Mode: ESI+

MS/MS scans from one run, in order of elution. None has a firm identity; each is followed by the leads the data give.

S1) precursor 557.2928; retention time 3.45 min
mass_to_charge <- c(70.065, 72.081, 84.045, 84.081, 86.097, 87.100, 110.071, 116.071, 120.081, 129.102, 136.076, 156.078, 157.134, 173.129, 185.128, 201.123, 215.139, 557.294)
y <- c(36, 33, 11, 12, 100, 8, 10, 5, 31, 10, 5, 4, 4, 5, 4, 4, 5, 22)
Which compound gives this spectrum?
By mass alone: 120.081 C8H10N+, 116.071 C5H10NO2+, 110.071 C5H8N3+, 86.097 C5H12N+, 84.081 C5H10N+, 84.045 C4H6NO+, 72.081 C4H10N+, 70.065 C4H8N+. Possible markers: 120.081 (phenylalanine immonium), 86.097 (leucine or isoleucine immonium), 70.065 (proline immonium). Candidate ion formulas, none certain: C24H41N6O9+, score 0.11. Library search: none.

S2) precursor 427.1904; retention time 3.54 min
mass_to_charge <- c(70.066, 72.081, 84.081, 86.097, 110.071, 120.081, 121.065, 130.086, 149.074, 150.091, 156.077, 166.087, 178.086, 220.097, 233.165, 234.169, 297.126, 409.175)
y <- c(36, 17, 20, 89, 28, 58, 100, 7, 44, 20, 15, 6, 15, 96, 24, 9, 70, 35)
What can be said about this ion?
Ion C20H31N2O6S+, likely [M+H]+ of C20H30N2O6S; structure open. A better scan would help confirm this. Confidence 0.87.
Assigned peaks: m/z 70.066 C4H8N+ | m/z 72.081 C4H10N+ | m/z 84.081 C5H10N+ | m/z 86.097 C5H12N+ | m/z 120.081 C8H10N+ | m/z 121.065 C8H9O+ | m/z 130.086 C6H12NO2+ | m/z 149.074 C5H13N2OS+ | m/z 150.091 C9H12NO+ | m/z 166.087 C9H12NO2+ | m/z 178.086 C10H12NO2+ | m/z 220.097 C12H14NO3+ | m/z 233.165 C14H21N2O+ | m/z 297.126 C14H21N2O3S+

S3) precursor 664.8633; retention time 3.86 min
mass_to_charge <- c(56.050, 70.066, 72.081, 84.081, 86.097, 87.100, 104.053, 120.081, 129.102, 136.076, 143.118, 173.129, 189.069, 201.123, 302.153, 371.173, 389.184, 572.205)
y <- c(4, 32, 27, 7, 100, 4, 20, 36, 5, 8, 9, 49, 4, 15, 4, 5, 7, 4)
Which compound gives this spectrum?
By mass alone: 173.129 C8H17N2O2+, 143.118 C7H15N2O+, 120.081 C8H10N+, 86.097 C5H12N+, 84.081 C5H10N+, 72.081 C4H10N+, 70.066 C4H8N+. Possible markers: 120.081 (phenylalanine immonium), 86.097 (leucine or isoleucine immonium), 70.066 (proline immonium). No formula scored well. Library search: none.

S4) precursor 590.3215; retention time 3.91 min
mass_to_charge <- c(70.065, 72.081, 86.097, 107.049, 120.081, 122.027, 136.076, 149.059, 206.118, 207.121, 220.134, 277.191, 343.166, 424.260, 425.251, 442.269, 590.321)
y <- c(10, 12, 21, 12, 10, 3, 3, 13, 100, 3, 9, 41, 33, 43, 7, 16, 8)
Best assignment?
Tentatively the lipid LPC 22:6 (C30H50NO7P, [M+Na]+). This spectrum alone may not be enough to confirm it. Confidence 0.50.
Assigned peaks: m/z 70.065 C4H8N+ | m/z 72.081 C4H10N+ | m/z 86.097 C5H12N+ | m/z 107.049 C7H7O+ | m/z 120.081 C8H10N+ | m/z 149.059 C9H9O2+ | m/z 206.118 C12H16NO2+ | m/z 220.134 C13H18NO2+ | m/z 442.269 C21H42NNaO5P+ | m/z 590.321 precursor

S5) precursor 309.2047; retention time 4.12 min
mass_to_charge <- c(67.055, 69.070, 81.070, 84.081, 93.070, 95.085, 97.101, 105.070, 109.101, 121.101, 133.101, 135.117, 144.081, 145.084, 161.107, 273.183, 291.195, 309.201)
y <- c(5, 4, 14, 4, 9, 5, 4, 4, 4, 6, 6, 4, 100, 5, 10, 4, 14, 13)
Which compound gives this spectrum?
Composition C18H29O4+; not identified further. Much of the strong signal is not assigned to this ion.

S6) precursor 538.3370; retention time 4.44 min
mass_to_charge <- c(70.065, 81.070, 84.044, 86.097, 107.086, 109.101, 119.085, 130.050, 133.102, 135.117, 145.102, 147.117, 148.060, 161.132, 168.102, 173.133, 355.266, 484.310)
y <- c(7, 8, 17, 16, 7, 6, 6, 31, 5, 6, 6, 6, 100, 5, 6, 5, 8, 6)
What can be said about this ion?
[M+H]+ of C29H47NO8; probably Glu-CA, CC(CCC(=O)NC(CCC(=O)O)C(=O)O)C1CCC2C3C(O)CC4CC(O)CCC4(C)C3CC(O)C12C or a near isomer. A better scan would help confirm this. Confidence 0.76.
Assigned peaks: m/z 70.065 C4H8N+ | m/z 81.070 C6H9+ | m/z 84.044 C4H6NO+ | m/z 86.097 C5H12N+ | m/z 107.086 C8H11+ | m/z 109.101 C8H13+ | m/z 119.085 C9H11+ | m/z 130.050 C5H8NO3+ | m/z 133.102 C10H13+ | m/z 135.117 C10H15+ | m/z 145.102 C11H13+ | m/z 147.117 C11H15+ | m/z 148.060 C5H10NO4+ | m/z 161.132 C12H17+ | m/z 168.102 C9H14NO2+ | m/z 173.133 C13H17+
Structure candidates for C29H47NO8 [M+H]+, most likely first: Glu-CA, CC(CCC(=O)NC(CCC(=O)O)C(=O)O)C1CCC2C3C(O)CC4CC(O)CCC4(C)C3CC(O)C12C, p=27% | other, p=73%

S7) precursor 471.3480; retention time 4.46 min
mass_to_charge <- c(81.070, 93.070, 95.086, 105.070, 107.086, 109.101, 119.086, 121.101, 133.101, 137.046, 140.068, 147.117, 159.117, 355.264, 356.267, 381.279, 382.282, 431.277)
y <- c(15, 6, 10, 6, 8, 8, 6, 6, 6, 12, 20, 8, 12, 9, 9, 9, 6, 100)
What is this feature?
Composition C30H47O4+; not identified further. Much of the strong signal is not assigned to this ion.

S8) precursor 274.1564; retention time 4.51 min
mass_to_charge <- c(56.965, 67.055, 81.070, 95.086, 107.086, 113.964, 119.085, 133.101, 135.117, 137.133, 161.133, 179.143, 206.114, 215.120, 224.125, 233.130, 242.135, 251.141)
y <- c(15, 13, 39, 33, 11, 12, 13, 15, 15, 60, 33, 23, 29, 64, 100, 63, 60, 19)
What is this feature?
By mass alone: 161.133 C12H17+, 137.133 C10H17+, 135.117 C10H15+, 133.101 C10H13+, 119.085 C9H11+, 107.086 C8H11+, 95.086 C7H11+, 81.070 C6H9+, 67.055 C5H7+. No formula scored well. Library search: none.

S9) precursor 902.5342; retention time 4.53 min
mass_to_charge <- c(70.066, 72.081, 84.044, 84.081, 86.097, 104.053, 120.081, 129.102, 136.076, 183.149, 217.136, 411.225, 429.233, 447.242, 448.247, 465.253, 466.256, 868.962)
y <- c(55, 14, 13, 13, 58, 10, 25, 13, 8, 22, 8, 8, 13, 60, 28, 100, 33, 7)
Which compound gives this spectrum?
By mass alone: 120.081 C8H10N+, 86.097 C5H12N+, 84.081 C5H10N+, 84.044 C4H6NO+, 72.081 C4H10N+, 70.066 C4H8N+. Possible markers: 120.081 (phenylalanine immonium), 86.097 (leucine or isoleucine immonium), 70.066 (proline immonium). No formula scored well. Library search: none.

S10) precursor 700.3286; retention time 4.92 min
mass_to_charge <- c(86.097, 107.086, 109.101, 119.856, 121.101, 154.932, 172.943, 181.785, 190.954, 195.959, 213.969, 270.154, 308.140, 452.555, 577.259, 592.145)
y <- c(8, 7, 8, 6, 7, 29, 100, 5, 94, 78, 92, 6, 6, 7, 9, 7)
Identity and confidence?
By mass alone: 121.101 C9H13+, 109.101 C8H13+, 107.086 C8H11+, 86.097 C5H12N+. No formula scored well. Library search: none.

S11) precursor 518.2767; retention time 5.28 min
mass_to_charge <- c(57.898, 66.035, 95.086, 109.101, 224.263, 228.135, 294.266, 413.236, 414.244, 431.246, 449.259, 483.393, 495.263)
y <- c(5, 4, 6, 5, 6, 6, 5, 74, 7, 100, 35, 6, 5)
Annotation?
By mass alone: 109.101 C8H13+, 95.086 C7H11+. No formula scored well. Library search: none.

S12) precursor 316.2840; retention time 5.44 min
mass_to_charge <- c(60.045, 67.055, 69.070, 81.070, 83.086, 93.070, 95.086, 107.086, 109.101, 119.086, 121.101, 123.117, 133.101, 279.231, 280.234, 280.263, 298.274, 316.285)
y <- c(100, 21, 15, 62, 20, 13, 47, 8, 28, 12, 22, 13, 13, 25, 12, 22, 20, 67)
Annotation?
Ion C18H38NO3+, likely [M+H]+ of C18H37NO3; structure open. Confidence 0.78.
Assigned peaks: m/z 60.045 C2H6NO+ | m/z 67.055 C5H7+ | m/z 69.070 C5H9+ | m/z 81.070 C6H9+ | m/z 83.086 C6H11+ | m/z 93.070 C7H9+ | m/z 95.086 C7H11+ | m/z 107.086 C8H11+ | m/z 109.101 C8H13+ | m/z 119.086 C9H11+ | m/z 121.101 C9H13+ | m/z 123.117 C9H15+ | m/z 133.101 C10H13+ | m/z 280.263 C18H34NO+ loss of 2 H2O | m/z 298.274 C18H36NO2+ loss of H2O | m/z 316.285 precursor

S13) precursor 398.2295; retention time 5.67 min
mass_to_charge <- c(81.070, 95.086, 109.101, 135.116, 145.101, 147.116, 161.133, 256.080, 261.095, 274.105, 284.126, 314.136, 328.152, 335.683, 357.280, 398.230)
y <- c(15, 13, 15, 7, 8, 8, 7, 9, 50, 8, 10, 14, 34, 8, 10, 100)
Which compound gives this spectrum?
Composition C22H33NNaO4+; not identified further. This ion alone may not settle the call. Confidence 0.93.
Assigned peaks: m/z 81.070 C6H9+ | m/z 95.086 C7H11+ | m/z 109.101 C8H13+ | m/z 135.116 C10H15+ | m/z 145.101 C11H13+ | m/z 147.116 C11H15+ | m/z 161.133 C12H17+ | m/z 274.105 C13H17NNaO4+ | m/z 284.126 C15H19NNaO3+ | m/z 314.136 C16H21NNaO4+ loss of C6H12 | m/z 328.152 C17H23NNaO4+ loss of C5H10 | m/z 398.230 precursor

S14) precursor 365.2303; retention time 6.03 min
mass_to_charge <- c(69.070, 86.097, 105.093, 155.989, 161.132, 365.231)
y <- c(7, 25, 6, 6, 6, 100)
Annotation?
By mass alone: 86.097 C5H12N+, 69.070 C5H9+. Possible markers: 86.097 (leucine or isoleucine immonium). No formula scored well. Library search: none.

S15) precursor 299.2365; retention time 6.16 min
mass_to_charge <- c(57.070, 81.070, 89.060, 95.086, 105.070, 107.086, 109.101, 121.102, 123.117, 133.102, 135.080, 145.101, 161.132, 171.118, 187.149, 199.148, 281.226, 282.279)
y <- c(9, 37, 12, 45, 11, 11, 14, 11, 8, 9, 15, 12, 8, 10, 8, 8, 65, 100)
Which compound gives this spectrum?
Composition C21H31O+; not identified further. Confidence 0.97.
Assigned peaks: m/z 57.070 C4H9+ | m/z 81.070 C6H9+ | m/z 95.086 C7H11+ | m/z 105.070 C8H9+ | m/z 107.086 C8H11+ | m/z 109.101 C8H13+ | m/z 121.102 C9H13+ | m/z 123.117 C9H15+ | m/z 133.102 C10H13+ | m/z 135.080 C9H11O+ | m/z 145.101 C11H13+ | m/z 161.132 C12H17+ | m/z 187.149 C14H19+ | m/z 199.148 C15H19+ | m/z 281.226 C21H29+ loss of H2O
Structure candidates, most likely first: C#CC1=CCC2C3CCC4CC(O)CCC4(C)C3CCC12C as [M+H]+, p=30% | 5beta-pregnan-3,20-dione, CC(=O)C1CCC2C3CCC4CC(=O)CCC4(C)C3CCC12C as [M+H-H2O]+, p=9% | C=C=C1CCC2C3CC=C4CC(O)CCC4(C)C3CC(C)C12 as [M+H]+, p=4% | other, p=57%

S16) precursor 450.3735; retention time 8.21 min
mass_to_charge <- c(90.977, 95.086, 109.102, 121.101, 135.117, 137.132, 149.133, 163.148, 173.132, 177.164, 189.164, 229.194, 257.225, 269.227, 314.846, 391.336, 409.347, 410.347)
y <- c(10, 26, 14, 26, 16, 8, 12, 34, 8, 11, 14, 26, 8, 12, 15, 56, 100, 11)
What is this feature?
Tentative composition C31H48NO+. This ion alone may not settle the call. Confidence 0.53.
Assigned peaks: m/z 95.086 C7H11+ | m/z 109.102 C8H13+ | m/z 121.101 C9H13+ | m/z 135.117 C10H15+ | m/z 137.132 C10H17+ | m/z 149.133 C11H17+ | m/z 163.148 C12H19+ | m/z 173.132 C13H17+ | m/z 177.164 C13H21+ | m/z 189.164 C14H21+ | m/z 229.194 C17H25+ | m/z 257.225 C19H29+ | m/z 269.227 C20H29+ | m/z 391.336 C29H43+ loss of C2H5NO | m/z 409.347 C29H45O+ loss of C2H3N

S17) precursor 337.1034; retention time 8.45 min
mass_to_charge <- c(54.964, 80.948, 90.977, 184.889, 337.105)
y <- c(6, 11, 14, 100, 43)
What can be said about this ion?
Tentative composition C18H18NaO5+. This ion alone may not settle the call. Much of the strong signal is not assigned to this ion.
